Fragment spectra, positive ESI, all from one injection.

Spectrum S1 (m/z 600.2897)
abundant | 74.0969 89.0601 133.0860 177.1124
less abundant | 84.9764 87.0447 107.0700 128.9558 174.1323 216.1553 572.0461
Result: Ion formula probably C22H50NO15S+. This scan alone may not settle the call. (p = 0.79). RT 230 s.
Peak assignments: 177.1124 = C8H17O4+; 174.1323 = C9H20NS+; 133.0860 = C6H13O3+; 107.0700 = C4H11O3+; 89.0601 = C4H9O2+; 87.0447 = C4H7O2+

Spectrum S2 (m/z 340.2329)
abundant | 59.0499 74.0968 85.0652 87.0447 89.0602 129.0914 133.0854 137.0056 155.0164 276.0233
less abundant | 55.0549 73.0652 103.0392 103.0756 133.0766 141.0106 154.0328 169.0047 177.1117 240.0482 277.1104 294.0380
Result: Ion formula probably C15H34NO7+. This ion alone may not settle the call. (p = 0.74). RT 241 s.
Peak assignments: 177.1117 = C8H17O4+; 133.0854 = C6H13O3+; 129.0914 = C7H13O2+; 103.0756 = C5H11O2+; 103.0392 = C4H7O3+; 89.0602 = C4H9O2+; 87.0447 = C4H7O2+; 85.0652 = C5H9O+; 73.0652 = C4H9O+; 59.0499 = C3H7O+; 55.0549 = C4H7+

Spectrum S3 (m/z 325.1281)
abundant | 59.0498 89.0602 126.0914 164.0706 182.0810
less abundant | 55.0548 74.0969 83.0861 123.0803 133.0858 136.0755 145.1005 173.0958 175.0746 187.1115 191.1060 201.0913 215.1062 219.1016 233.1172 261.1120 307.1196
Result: Ion formula probably C16H21O7+. Much of the strong signal is not assigned to this ion. RT 222 s.

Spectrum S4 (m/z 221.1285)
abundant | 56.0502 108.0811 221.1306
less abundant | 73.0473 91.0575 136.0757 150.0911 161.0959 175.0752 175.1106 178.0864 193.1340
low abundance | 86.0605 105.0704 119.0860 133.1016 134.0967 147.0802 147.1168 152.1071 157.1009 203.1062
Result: Likely formula C12H16N2O2 ([M+H]+, ion C12H17N2O2+). (p = 0.75). RT 250 s.
Peak assignments: 221.1306 = precursor; 193.1340 = C11H17N2O+ loss of CO; 178.0864 = C10H12NO2+ loss of C2H5N; 175.0752 = C11H11O2+ loss of CH6N2; 161.0959 = C11H13O+ loss of CH4N2O; 150.0911 = C9H12NO+ loss of C3H5NO; 136.0757 = C8H10NO+ loss of C4H7NO; 133.1016 = C10H13+ loss of C2H4N2O2; 108.0811 = C7H10N+; 105.0704 = C8H9+; 86.0605 = C4H8NO+; 56.0502 = C3H6N+

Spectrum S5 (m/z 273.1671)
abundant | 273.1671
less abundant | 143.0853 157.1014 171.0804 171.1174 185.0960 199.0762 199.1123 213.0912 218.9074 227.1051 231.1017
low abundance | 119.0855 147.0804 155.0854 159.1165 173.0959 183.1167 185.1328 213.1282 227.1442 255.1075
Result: Composition C12H26NaO5+; not identified further. This ion alone may not settle the call. RT 219 s.

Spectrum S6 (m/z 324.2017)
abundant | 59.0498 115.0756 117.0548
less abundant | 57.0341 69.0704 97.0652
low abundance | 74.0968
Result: Likely formula C14H26O7 ([M+NH4]+, ion C14H30NO7+). (p = 0.82). RT 251 s.
Peak assignments: 117.0548 = C5H9O3+; 115.0756 = C6H11O2+; 97.0652 = C6H9O+; 69.0704 = C5H9+; 59.0498 = C3H7O+; 57.0341 = C3H5O+

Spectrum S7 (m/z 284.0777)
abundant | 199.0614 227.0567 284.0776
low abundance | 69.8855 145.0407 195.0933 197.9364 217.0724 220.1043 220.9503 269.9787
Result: Likely formula C13H9N5O3 ([M+H]+, ion C13H10N5O3+). (p = 0.71). RT 220 s.
Peak assignments: 284.0776 = precursor; 227.0567 = C11H7N4O2+ loss of C2H3NO; 217.0724 = C10H9N4O2+ loss of C3HNO; 199.0614 = C10H7N4O+ loss of C3H3NO2; 145.0407 = C8H5N2O+

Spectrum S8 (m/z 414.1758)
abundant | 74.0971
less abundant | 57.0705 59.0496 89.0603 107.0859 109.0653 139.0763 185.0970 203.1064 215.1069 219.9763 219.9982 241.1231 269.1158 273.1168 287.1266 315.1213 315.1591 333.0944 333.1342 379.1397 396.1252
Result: Ion formula probably C19H28NO9+. (p = 0.63). RT 227 s.
Peak assignments: 379.1397 = C19H23O8+ loss of H2O + NH3; 333.1342 = C18H21O6+ loss of CH7NO3; 241.1231 = C16H17O2+; 215.1069 = C14H15O2+; 203.1064 = C13H15O2+; 185.0970 = C13H13O+; 139.0763 = C8H11O2+; 109.0653 = C7H9O+; 107.0859 = C8H11+; 89.0603 = C4H9O2+; 74.0971 = C4H12N+; 59.0496 = C3H7O+; 57.0705 = C4H9+
Ranked candidates for C19H27NO9 [M+H]+: CCN(CC)Cc1c(O)c(OC)c(O)c2c1C(=O)OC1C2OC(CO)C(O)C1O: 16%; other: 84%

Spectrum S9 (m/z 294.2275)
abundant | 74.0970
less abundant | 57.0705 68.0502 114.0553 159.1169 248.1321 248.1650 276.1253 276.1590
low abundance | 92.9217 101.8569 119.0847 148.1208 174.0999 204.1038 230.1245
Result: Ion formula probably C14H32NO5+. (p = 0.85). RT 229 s.
Peak assignments: 159.1169 = C12H15+; 119.0847 = C9H11+; 114.0553 = C5H8NO2+; 74.0970 = C4H12N+; 68.0502 = C4H6N+; 57.0705 = C4H9+

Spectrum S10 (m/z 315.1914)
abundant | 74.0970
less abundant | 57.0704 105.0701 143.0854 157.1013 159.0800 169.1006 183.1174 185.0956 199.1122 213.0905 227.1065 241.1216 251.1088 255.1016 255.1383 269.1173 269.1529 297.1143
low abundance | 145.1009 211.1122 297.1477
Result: Ion formula probably C15H27N2O5+. This spectrum alone may not be enough to confirm it. (p = 0.73). RT 247 s.
Peak assignments: 199.1122 = C14H15O+; 185.0956 = C13H13O+; 183.1174 = C14H15+; 169.1006 = C13H13+; 159.0800 = C11H11O+; 157.1013 = C12H13+; 145.1009 = C11H13+; 143.0854 = C11H11+; 105.0701 = C8H9+; 74.0970 = C4H12N+; 57.0704 = C4H9+

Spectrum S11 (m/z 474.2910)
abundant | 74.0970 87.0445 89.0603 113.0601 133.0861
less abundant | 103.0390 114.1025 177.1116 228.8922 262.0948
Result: Composition C20H44NO11+; not identified further. This scan alone may not settle the call. (p = 0.94). RT 227 s.
Peak assignments: 177.1116 = C8H17O4+; 133.0861 = C6H13O3+; 113.0601 = C6H9O2+; 103.0390 = C4H7O3+; 89.0603 = C4H9O2+; 87.0445 = C4H7O2+

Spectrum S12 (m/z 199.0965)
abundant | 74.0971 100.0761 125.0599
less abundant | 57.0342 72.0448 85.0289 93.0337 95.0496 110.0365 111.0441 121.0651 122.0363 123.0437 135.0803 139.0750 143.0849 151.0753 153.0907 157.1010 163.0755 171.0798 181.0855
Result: Composition C10H15O4+; not identified further. Class: Phenol ethers. (p = 1.00). RT 247 s.
Peak assignments: 181.0855 = C10H13O3+ loss of H2O; 163.0755 = C10H11O2+ loss of 2 H2O; 153.0907 = C9H13O2+ loss of CH2O2; 151.0753 = C9H11O2+ loss of CH4O2; 139.0750 = C8H11O2+ loss of C2H4O2; 135.0803 = C9H11O+ loss of CH2O2 + H2O; 125.0599 = C7H9O2+ loss of C3H6O2; 123.0437 = C7H7O2+ loss of C3H8O2; 122.0363 = C7H6O2+•; 121.0651 = C8H9O+ loss of C2H6O3; 111.0441 = C6H7O2+ loss of C4H8O2; 95.0496 = C6H7O+; 93.0337 = C6H5O+; 85.0289 = C4H5O2+; 57.0342 = C3H5O+

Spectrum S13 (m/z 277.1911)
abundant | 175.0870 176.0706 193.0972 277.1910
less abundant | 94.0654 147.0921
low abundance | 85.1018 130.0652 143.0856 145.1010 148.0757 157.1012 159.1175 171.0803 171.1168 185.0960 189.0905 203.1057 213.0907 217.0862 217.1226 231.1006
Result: Likely formula C16H24N2O2 ([M+H]+, ion C16H25N2O2+). (p = 0.76). RT 234 s.
Peak assignments: 277.1910 = precursor; 193.0972 = C10H13N2O2+ loss of C6H12; 189.0905 = C12H13O2+ loss of C4H12N2; 185.0960 = C13H13O+ loss of C3H12N2O; 176.0706 = C10H10NO2+; 175.0870 = C10H11N2O+; 159.1175 = C12H15+; 148.0757 = C9H10NO+; 147.0921 = C9H11N2+; 145.1010 = C11H13+; 94.0654 = C6H8N+; 85.1018 = C6H13+

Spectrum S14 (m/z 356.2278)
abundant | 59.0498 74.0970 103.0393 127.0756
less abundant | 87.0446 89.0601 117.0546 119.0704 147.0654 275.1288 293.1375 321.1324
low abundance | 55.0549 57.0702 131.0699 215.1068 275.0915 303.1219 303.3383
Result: Ion formula probably C15H34NO8+. (p = 0.85). RT 232 s.
Peak assignments: 147.0654 = C6H11O4+; 127.0756 = C7H11O2+; 119.0704 = C5H11O3+; 117.0546 = C5H9O3+; 103.0393 = C4H7O3+; 89.0601 = C4H9O2+; 87.0446 = C4H7O2+; 59.0498 = C3H7O+

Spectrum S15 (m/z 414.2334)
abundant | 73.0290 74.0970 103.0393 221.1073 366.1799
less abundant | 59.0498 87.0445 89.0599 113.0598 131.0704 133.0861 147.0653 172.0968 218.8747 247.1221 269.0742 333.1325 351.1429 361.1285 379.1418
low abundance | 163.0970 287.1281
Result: Fragments with one fitting formula: 172.0968 C8H14NO3+, 147.0653 C6H11O4+, 133.0861 C6H13O3+, 131.0704 C6H11O3+, 113.0598 C6H9O2+, 103.0393 C4H7O3+, 89.0599 C4H9O2+, 87.0445 C4H7O2+, 73.0290 C3H5O2+. Formula: undetermined. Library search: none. RT 244 s.

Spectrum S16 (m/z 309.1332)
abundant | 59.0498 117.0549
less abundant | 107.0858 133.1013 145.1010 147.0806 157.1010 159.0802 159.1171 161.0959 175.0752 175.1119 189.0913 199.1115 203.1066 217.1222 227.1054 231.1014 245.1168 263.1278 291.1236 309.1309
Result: Likely formula C16H20O6 ([M+H]+, ion C16H21O6+). (p = 0.87). RT 233 s.
Peak assignments: 309.1309 = precursor; 291.1236 = C16H19O5+ loss of H2O; 263.1278 = C15H19O4+ loss of CH2O2; 245.1168 = C15H17O3+ loss of CH2O2 + H2O; 231.1014 = C14H15O3+ loss of C2H6O3; 217.1222 = C14H17O2+ loss of C2H4O4; 203.1066 = C13H15O2+; 199.1115 = C14H15O+; 189.0913 = C12H13O2+; 175.1119 = C12H15O+; 175.0752 = C11H11O2+; 161.0959 = C11H13O+; 159.1171 = C12H15+; 159.0802 = C11H11O+; 157.1010 = C12H13+; 147.0806 = C10H11O+; 145.1010 = C11H13+; 133.1013 = C10H13+; 117.0549 = C5H9O3+; 107.0858 = C8H11+; 59.0498 = C3H7O+

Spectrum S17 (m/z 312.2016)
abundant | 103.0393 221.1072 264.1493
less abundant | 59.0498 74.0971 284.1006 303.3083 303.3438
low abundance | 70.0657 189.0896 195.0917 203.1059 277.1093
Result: Likely formula C13H26O7 ([M+NH4]+, ion C13H30NO7+). (p = 0.82). RT 220 s.
Peak assignments: 103.0393 = C4H7O3+; 59.0498 = C3H7O+

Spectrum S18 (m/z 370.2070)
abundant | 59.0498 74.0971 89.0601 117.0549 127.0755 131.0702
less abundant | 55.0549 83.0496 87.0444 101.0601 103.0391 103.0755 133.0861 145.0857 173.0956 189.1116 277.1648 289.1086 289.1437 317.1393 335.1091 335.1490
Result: Ion formula probably C15H32NO9+. (p = 0.51). RT 242 s.
Peak assignments: 277.1648 = C13H25O6+ loss of C2H7NO3; 189.1116 = C9H17O4+; 173.0956 = C12H13O+; 145.0857 = C7H13O3+; 133.0861 = C6H13O3+; 131.0702 = C6H11O3+; 127.0755 = C7H11O2+; 117.0549 = C5H9O3+; 103.0755 = C5H11O2+; 103.0391 = C4H7O3+; 101.0601 = C5H9O2+; 89.0601 = C4H9O2+; 87.0444 = C4H7O2+; 83.0496 = C5H7O+; 59.0498 = C3H7O+; 55.0549 = C4H7+

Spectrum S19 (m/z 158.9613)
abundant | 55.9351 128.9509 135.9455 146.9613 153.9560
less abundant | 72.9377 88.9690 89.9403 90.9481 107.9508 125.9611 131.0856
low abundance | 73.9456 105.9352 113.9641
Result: Reads as inorganic or metal-containing ion. (p = 0.80). RT 232 s.

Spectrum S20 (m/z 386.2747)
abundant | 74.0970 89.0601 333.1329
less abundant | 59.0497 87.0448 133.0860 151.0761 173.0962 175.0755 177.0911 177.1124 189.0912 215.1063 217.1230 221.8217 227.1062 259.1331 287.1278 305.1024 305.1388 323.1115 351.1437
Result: Ion formula probably C17H40NO8+. (p = 0.53). RT 243 s.
Peak assignments: 189.0912 = C12H13O2+; 177.1124 = C8H17O4+; 177.0911 = C11H13O2+; 175.0755 = C11H11O2+; 173.0962 = C12H13O+; 151.0761 = C9H11O2+; 133.0860 = C6H13O3+; 89.0601 = C4H9O2+; 87.0448 = C4H7O2+; 59.0497 = C3H7O+

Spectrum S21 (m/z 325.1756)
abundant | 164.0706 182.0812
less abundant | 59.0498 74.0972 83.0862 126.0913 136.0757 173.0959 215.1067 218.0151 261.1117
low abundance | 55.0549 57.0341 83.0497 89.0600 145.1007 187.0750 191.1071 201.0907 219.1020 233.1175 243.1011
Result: Ion formula probably C16H25N2O5+. This spectrum alone may not be enough to confirm it. (p = 0.72). RT 219 s.
Peak assignments: 261.1117 = C15H17O4+ loss of CH8N2O; 243.1011 = C15H15O3+ loss of CH10N2O2; 219.1020 = C13H15O3+; 215.1067 = C14H15O2+; 182.0812 = C9H12NO3+; 173.0959 = C12H13O+; 164.0706 = C9H10NO2+; 136.0757 = C8H10NO+; 126.0913 = C7H12NO+; 83.0862 = C6H11+; 74.0972 = C4H12N+; 59.0498 = C3H7O+; 57.0341 = C3H5O+

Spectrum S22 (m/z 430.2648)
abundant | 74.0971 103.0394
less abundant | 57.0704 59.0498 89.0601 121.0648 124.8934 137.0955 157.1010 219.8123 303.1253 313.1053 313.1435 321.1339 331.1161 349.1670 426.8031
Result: Ion formula probably C18H40NO10+. (p = 0.78). RT 236 s.
Peak assignments: 157.1010 = C12H13+; 137.0955 = C9H13O+; 121.0648 = C8H9O+; 103.0394 = C4H7O3+; 89.0601 = C4H9O2+; 59.0498 = C3H7O+; 57.0704 = C4H9+

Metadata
Source given for the study: environmental samples
Mass spectrometer: Q Exactive HF
Preparation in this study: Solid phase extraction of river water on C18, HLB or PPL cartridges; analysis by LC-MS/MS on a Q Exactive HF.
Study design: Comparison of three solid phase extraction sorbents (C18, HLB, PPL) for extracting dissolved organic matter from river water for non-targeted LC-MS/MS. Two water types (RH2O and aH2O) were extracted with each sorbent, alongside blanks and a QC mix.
Sample metadata: material: river water dissolved organic matter; extract: HLB solid phase extraction
Dataset: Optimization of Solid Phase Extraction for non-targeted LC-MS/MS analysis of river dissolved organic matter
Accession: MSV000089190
